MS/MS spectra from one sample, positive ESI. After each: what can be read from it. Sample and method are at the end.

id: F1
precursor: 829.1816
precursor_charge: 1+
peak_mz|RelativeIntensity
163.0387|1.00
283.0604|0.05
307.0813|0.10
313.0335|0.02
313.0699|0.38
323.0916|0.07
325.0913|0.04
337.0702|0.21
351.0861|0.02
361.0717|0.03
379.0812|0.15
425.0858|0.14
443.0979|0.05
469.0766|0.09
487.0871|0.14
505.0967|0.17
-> Likely formula C36H38O21 ([M+Na]+, ion C36H38NaO21+). This ion alone may not settle the call. Retention time: 254 s.
Peaks:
163.0387 C9H7O3+
283.0604 C16H11O5+
307.0813 C15H15O7+
323.0916 C19H15O5+
443.0979 C22H19O10+

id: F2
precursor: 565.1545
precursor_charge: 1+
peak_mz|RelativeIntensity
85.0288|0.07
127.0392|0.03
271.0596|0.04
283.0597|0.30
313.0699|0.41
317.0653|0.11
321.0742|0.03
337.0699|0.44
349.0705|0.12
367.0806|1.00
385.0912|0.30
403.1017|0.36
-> Tentatively O=c1cc(-c2ccc(O)cc2)oc2cc(OC3OC(CO)C(O)C(O)C3O)c(C3OCC(O)C(O)C3O)c(O)c12 or a related isomer (C26H28O14, [M+H]+). Class: Flavonoids. Retention time: 265 s.
Peaks:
85.0288 C4H5O2+
271.0596 C15H11O5+
283.0597 C16H11O5+
313.0699 C17H13O6+
317.0653 C16H13O7+
337.0699 C19H13O6+
367.0806 C20H15O7+
385.0912 C20H17O8+
403.1017 C20H19O9+

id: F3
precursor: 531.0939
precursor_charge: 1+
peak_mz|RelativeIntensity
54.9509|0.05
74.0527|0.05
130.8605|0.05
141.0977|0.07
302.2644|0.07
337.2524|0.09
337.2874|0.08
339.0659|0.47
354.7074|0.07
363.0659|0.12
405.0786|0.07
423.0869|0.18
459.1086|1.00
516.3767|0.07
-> Candidate ion formulas, none certain: C16H23N2O18+ (55% of fragment height). Retention time: 282 s.

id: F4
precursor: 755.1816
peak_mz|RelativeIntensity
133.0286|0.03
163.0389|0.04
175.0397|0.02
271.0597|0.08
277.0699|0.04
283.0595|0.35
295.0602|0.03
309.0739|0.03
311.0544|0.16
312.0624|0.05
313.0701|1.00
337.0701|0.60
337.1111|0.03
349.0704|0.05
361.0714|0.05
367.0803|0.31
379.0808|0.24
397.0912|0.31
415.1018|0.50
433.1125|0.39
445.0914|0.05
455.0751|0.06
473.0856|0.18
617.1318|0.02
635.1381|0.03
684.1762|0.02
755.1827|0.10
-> Likely formula C36H34O18 ([M+H]+, ion C36H35O18+). Class: Flavonoids. Retention time: 263 s.
Peaks:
271.0597 C15H11O5+
277.0699 C14H13O6+
283.0595 C16H11O5+
311.0544 C17H11O6+
313.0701 C17H13O6+
337.0701 C19H13O6+
349.0704 C20H13O6+
361.0714 C21H13O6+
367.0803 C20H15O7+
379.0808 C21H15O7+
397.0912 C21H17O8+
415.1018 C21H19O9+
433.1125 C21H21O10+
445.0914 C25H17O8+
455.0751 C26H15O8+
473.0856 C26H17O9+
755.1827 C36H35O18+ (precursor)

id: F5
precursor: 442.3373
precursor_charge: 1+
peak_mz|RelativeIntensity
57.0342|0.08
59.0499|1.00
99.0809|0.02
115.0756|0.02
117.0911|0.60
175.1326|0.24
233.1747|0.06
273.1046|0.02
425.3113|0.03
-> Likely PPG (7), CC(O)COC(C)COC(C)COC(C)COC(C)COC(C)COC(C)CO (C21H44O8, [M+NH4]+). Retention time: 372 s.
Peaks:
57.0342 C3H5O+
59.0499 C3H7O+
117.0911 C6H13O2+
175.1326 C9H19O3+
233.1747 C12H25O4+
Candidates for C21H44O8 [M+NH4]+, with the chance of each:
PPG (7), CC(O)COC(C)COC(C)COC(C)COC(C)COC(C)COC(C)CO 86%
CC(O)COCC(C)OCC(C)OCC(C)OCC(C)OCC(C)OCC(C)O 3%
none of these 11%

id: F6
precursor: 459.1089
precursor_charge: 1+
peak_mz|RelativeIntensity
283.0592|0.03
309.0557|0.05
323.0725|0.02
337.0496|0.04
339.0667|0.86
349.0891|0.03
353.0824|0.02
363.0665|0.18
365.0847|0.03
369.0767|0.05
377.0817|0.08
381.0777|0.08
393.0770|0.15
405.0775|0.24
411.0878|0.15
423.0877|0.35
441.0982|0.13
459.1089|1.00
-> Mass differences fit H2O to 441.0982, 2 H2O to 423.0877, 3 H2O to 405.0775. Candidate ion formulas, none certain: C14H23N2O15+ (97% of fragment height). If C14H23N2O15+: main product ions: 441.0982 C14H21N2O14+, 423.0877 C14H19N2O13+, 411.0878 C13H19N2O13+, 405.0775 C14H17N2O12+, 393.0770 C13H17N2O12+, 381.0777 C12H17N2O12+, 377.0817 C13H17N2O11+, 369.0767 C11H17N2O12+, 363.0665 C12H15N2O11+, 339.0667 C10H15N2O11+, 309.0557 C9H13N2O10+. Retention time: 269 s.

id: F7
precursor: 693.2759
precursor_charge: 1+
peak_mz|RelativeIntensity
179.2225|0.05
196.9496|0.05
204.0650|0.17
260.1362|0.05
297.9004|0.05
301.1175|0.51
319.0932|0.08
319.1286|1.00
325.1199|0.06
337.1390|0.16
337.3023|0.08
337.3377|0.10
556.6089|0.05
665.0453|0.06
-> Likely formula C35H40N4O11 ([M+H]+, ion C35H41N4O11+). Retention time: 286 s.
Peaks:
204.0650 C11H10NO3+
301.1175 C16H17N2O4+
319.0932 C15H15N2O6+
319.1286 C16H19N2O5+
325.1199 C18H17N2O4+
337.1390 C16H21N2O6+
Candidates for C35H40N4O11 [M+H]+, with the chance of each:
COC(=O)C1C(=O)c2c([nH]c(Cc3[nH]c(C=O)c(C)c3CCO)c2C)C1c1[nH]c(C=C2NC(=O)C(C(O)CO)=C2CO)c(C)c1CCC(=O)O (in silico) 11%
none of these 89%

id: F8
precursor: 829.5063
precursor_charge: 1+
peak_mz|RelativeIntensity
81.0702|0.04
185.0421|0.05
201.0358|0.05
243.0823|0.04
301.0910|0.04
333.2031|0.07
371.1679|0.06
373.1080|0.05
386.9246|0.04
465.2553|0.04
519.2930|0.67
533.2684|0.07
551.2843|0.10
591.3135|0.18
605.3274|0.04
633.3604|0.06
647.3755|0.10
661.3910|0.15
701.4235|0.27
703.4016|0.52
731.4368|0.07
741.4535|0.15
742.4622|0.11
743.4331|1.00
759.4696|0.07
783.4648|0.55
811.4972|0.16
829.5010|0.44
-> Tentative composition C42H73N2O14+. This ion alone may not settle the call. Retention time: 501 s.
Peaks:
201.0358 C3H9N2O8+
243.0823 C6H15N2O8+
301.0910 C13H17O8+
333.2031 C15H29N2O6+
371.1679 C13H27N2O10+
519.2930 C24H43N2O10+
591.3135 C27H47N2O12+
605.3274 C28H49N2O12+
633.3604 C30H53N2O12+
647.3755 C31H55N2O12+
661.3910 C32H57N2O12+
703.4016 C34H59N2O13+
741.4535 C38H65N2O12+
742.4622 C38H66N2O12+•
743.4331 C37H63N2O13+
783.4648 C40H67N2O13+
811.4972 C42H71N2O13+
829.5010 C42H73N2O14+ (precursor)

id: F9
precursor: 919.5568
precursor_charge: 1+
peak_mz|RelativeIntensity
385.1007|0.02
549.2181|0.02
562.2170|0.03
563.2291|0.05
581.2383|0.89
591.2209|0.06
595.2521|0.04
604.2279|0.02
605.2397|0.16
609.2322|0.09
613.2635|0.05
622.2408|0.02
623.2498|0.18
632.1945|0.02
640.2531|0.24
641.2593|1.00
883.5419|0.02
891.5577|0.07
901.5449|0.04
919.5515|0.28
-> Likely formula C55H74N4O8 ([M+H]+, ion C55H75N4O8+). Retention time: 482 s.
Peaks:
563.2291 C33H31N4O5+
581.2383 C33H33N4O6+
605.2397 C35H33N4O6+
609.2322 C34H33N4O7+
613.2635 C34H37N4O7+
623.2498 C35H35N4O7+
640.2531 C35H36N4O8+•
641.2593 C35H37N4O8+
901.5449 C55H73N4O7+
919.5515 C55H75N4O8+ (precursor)
Candidates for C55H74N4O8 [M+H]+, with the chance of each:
CCC1=C(C=O)c2cc3[nH]c(cc4nc(c5c6[nH]c(cc1n2)c(C)c6C(=O)C5C(=O)OC)C(CCC(=O)OCC=C(C)CCCC(C)CCCC(C)CCCC(C)C)C4C)c(C)c3C(O)CO (in silico) 12%
CCC1=C(C)C2=CC3=NC(=C(C)C3=C(C)O)C=C3NC(=C4C5=NC(=CC1=N2)C(C)=C5C(=O)OC4(O)C(=O)OC)C(CCC(=O)OCC=C(C)CCCC(C)CCCC(C)CCCC(C)C)C3C 6%
none of these 82%

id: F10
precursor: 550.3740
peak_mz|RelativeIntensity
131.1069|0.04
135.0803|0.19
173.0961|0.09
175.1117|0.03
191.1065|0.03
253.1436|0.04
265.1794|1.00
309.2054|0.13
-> [M+NH4]+ of C31H48O7; best candidate, uncertain: CCCCOCCOCC(O)COc1ccc(C(C)(C)c2ccc(OCC(O)COCCCC)cc2)cc1. Class: Benzene and substituted derivatives. Retention time: 500 s.
Peaks:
135.0803 C9H11O+
173.0961 C12H13O+
265.1794 C16H25O3+
309.2054 C18H29O4+
Candidates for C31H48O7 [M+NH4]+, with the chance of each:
CCCCOCCOCC(O)COc1ccc(C(C)(C)c2ccc(OCC(O)COCCCC)cc2)cc1 65%
CC(C)COCCOCC(O)COc1ccc(C(C)(C)c2ccc(OCC(O)COCC(C)C)cc2)cc1 (in silico) 3%
none of these 32%

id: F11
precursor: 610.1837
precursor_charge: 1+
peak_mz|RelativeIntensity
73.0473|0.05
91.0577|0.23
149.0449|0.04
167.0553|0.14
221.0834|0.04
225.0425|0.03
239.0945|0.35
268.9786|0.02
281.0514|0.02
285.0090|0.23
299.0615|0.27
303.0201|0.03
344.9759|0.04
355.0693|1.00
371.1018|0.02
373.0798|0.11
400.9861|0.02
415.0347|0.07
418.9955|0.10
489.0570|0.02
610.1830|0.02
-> Reads as siloxane background ion. Retention time: 489 s.

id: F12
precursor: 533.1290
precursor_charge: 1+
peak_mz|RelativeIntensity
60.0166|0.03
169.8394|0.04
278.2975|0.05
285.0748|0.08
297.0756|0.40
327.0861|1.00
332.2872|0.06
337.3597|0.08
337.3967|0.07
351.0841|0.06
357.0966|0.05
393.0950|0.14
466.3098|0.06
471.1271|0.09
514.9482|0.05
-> Likely formula C25H24O13 ([M+H]+, ion C25H25O13+). A better scan would help confirm this. Retention time: 296 s.
Peaks:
285.0748 C16H13O5+
297.0756 C17H13O5+
327.0861 C18H15O6+
357.0966 C19H17O7+
471.1271 C24H23O10+

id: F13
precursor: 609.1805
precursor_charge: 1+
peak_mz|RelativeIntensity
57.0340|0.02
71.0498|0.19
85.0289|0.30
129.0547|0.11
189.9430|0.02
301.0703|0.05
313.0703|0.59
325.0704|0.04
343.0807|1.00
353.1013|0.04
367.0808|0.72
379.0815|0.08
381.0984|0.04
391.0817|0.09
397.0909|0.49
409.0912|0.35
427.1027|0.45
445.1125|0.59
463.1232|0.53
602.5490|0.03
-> Tentatively COc1cc(-c2cc(=O)c3c(O)c(C4OC(CO)C(O)C(O)C4OC4OC(C)C(O)C(O)C4O)c(O)cc3o2)ccc1O or a related isomer (C28H32O15, [M+H]+). Retention time: 262 s.
Peaks:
71.0498 C4H7O+
85.0289 C4H5O2+
129.0547 C6H9O3+
301.0703 C16H13O6+
313.0703 C17H13O6+
343.0807 C18H15O7+
353.1013 C20H17O6+
367.0808 C20H15O7+
381.0984 C21H17O7+
397.0909 C21H17O8+
427.1027 C22H19O9+
445.1125 C22H21O10+
463.1232 C22H23O11+
Candidates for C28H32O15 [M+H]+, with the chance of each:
COc1cc(-c2cc(=O)c3c(O)c(C4OC(CO)C(O)C(O)C4OC4OC(C)C(O)C(O)C4O)c(O)cc3o2)ccc1O 8%
COc1ccc(-c2cc(=O)c3c(O)c(C4OC(CO)C(O)C(O)C4OC4OC(C)C(O)C(O)C4O)c(O)cc3o2)cc1O (in silico) 5%
COc1cc2oc(-c3ccc(O)c(O)c3)cc(=O)c2c(O)c1C1OC(CO)C(O)C(O)C1OC1OC(C)C(O)C(O)C1O 3%
none of these 84%

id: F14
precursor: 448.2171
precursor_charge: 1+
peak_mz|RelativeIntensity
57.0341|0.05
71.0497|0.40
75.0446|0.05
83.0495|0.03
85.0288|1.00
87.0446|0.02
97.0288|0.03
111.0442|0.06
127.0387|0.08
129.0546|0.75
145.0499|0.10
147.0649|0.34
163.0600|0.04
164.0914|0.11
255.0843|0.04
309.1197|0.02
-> Tentatively CC1OC(OC2C(O)C(CO)OC(OCCc3ccccc3)C2O)C(O)C(O)C1O or a related isomer (C20H30O10, [M+NH4]+). Retention time: 256 s.
Peaks:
57.0341 C3H5O+
71.0497 C4H7O+
75.0446 C3H7O2+
85.0288 C4H5O2+
111.0442 C6H7O2+
127.0387 C6H7O3+
129.0546 C6H9O3+
145.0499 C6H9O4+
147.0649 C6H11O4+
164.0914 C6H14NO4+
Candidates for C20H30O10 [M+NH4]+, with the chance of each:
2-Phenylethyl D-rutinoside, CC1OC(OCC2OC(OCCc3ccccc3)C(O)C(O)C2O)C(O)C(O)C1O 30%
CC1OC(OC2C(O)C(CO)OC(OCCc3ccccc3)C2O)C(O)C(O)C1O 5%
CC1OC(OC2C(OCCc3ccccc3)OC(CO)C(O)C2O)C(O)C(O)C1O 4%
none of these 61%

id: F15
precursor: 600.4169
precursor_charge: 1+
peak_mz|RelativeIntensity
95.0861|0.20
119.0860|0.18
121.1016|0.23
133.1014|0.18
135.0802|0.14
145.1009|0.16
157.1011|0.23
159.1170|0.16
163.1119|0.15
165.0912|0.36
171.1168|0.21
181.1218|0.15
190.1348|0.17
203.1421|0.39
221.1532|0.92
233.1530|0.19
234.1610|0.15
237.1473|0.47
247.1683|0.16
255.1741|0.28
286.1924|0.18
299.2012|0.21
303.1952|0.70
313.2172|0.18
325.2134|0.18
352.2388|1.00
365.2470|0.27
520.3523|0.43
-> Fragments with one fitting formula: 171.1168 C13H15+, 163.1119 C11H15O+, 159.1170 C12H15+, 157.1011 C12H13+, 145.1009 C11H13+, 133.1014 C10H13+, 121.1016 C9H13+, 119.0860 C9H11+, 95.0861 C7H11+. Retention time: 494 s.

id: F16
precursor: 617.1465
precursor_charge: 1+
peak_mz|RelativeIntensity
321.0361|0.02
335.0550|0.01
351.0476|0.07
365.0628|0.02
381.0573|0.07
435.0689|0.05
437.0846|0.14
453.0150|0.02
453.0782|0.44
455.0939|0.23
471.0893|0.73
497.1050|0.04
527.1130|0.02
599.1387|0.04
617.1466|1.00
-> Likely 2''-O-rhamnosylisoorietin, CC1OC(OC2C(c3c(O)cc4oc(-c5ccc(O)c(O)c5)cc(=O)c4c3O)OC(CO)C(O)C2O)C(O)C(O)C1O or a close isomer (C27H30O15, [M+Na]+). Retention time: 242 s.
Peaks:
351.0476 C17H12NaO7+
381.0573 C18H14NaO8+
435.0689 C21H16NaO9+
437.0846 C21H18NaO9+
453.0782 C21H18NaO10+
455.0939 C21H20NaO10+
471.0893 C21H20NaO11+
497.1050 C23H22NaO11+
599.1387 C27H28NaO14+
617.1466 C27H30NaO15+ (precursor)
Candidates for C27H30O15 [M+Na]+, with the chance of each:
2''-O-rhamnosylisoorietin, CC1OC(OC2C(c3c(O)cc4oc(-c5ccc(O)c(O)c5)cc(=O)c4c3O)OC(CO)C(O)C2O)C(O)C(O)C1O 26%
Orientin 2''-O-rhamnoside, CC1OC(OC2C(c3c(O)cc(O)c4c(=O)cc(-c5ccc(O)c(O)c5)oc34)OC(CO)C(O)C2O)C(O)C(O)C1O 6%
CC1OC(OC2C(c3c(O)cc(O)c4c(=O)c(O)c(-c5ccc(O)cc5)oc34)OC(CO)C(O)C2O)C(O)C(O)C1O 3%
none of these 65%

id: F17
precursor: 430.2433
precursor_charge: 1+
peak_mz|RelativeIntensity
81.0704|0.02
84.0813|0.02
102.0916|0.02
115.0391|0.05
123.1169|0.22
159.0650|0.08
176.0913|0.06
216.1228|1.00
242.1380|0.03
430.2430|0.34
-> Likely COC(=O)CCC(=O)OCCN1C(C)(C)CC(OC(=O)CCC(=O)OC)CC1(C)C (C21H35NO8, [M+H]+). Class: Carboxylic acids and derivatives. Retention time: 274 s.
Peaks:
115.0391 C5H7O3+ (piece *C(=O)CCC(=O)OC)
123.1169 C9H15+
159.0650 C7H11O4+ (piece *CCOC(=O)CCC(=O)OC)
176.0913 C7H14NO4+
216.1228 C10H18NO4+
430.2430 C21H36NO8+ (precursor)
Candidates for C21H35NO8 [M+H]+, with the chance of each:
COC(=O)CCC(=O)OCCN1C(C)(C)CC(OC(=O)CCC(=O)OC)CC1(C)C 77%
none of these 23%

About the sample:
Organism or sample type: Oxalis triangularis
Instrument: Orbitrap Fusion
Study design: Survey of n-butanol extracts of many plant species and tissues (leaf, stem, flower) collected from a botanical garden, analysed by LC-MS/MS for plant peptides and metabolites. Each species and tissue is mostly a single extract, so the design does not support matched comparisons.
Material: flower
Setting: botanical garden, adult live plants
Dataset: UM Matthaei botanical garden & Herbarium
